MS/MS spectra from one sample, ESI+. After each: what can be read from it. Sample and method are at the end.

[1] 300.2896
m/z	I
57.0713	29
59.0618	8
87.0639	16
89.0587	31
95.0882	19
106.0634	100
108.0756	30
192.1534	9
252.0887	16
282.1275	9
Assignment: Ion formula probably C18H38NO2+. Elutes at 3.3 min.

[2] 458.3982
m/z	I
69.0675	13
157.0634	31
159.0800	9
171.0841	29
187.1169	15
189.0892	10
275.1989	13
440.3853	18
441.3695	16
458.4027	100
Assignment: Precursor loses NH3 to 441.3695, H2O to 440.3853. Formula: undetermined. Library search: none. Elutes at 3.3 min.

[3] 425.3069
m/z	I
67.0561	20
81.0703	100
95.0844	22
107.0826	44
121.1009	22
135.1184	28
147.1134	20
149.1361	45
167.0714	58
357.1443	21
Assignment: Ion formula probably C28H41O3+. A better scan would help confirm this. Much of the strong signal is not assigned to this ion. Elutes at 3.3 min.

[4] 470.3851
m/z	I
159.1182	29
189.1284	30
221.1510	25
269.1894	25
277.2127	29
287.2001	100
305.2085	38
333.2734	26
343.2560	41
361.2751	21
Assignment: Ion formula probably C27H52NO5+. Much of the strong signal is not assigned to this ion. Elutes at 3.2 min.

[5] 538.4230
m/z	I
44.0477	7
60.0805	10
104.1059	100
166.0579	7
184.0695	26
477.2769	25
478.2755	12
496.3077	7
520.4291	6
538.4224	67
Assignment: A weak lead: LPC O-20:0, C28H60NO6P, [M+H]+. Confidence 0.58. Elutes at 3.3 min.
Peaks:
m/z 538.4224 C28H61NO6P+ (precursor)
m/z 104.1059 C5H14NO+
m/z 60.0805 C3H10N+

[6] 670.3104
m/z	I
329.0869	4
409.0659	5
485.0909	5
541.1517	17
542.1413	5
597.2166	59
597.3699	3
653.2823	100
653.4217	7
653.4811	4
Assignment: Precursor loses NH3 to 653.2823. Formula: undetermined. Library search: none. Elutes at 3.2 min.

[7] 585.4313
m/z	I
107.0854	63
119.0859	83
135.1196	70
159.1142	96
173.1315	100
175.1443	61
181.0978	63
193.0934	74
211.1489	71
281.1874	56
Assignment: By mass alone: 173.1315 C13H17+, 119.0859 C9H11+, 107.0854 C8H11+. Formula: undetermined. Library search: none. Elutes at 3.3 min.

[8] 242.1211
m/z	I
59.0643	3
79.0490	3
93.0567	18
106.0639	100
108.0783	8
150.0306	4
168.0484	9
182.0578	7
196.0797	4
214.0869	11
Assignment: Ion formula probably C12H20NO2S+. This spectrum alone may not be enough to confirm it. Elutes at 3.3 min.

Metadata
Organism: Mus musculus
Study design: Stool and cecal contents from mice were compared across groups: germ free controls, mice humanized with microbiota from an alcoholic cirrhosis donor, and those also treated with Lactobacillus rhamnosus GG. The study asks how alcohol-associated microbiota and LGG affect gut metabolism.
Method: Q-TOF positive mode, MS/MS, CSH column
Title: Metabolomics Workbench ST000321 - GNPS - Effects of LGG on current drinkers gut metabolism
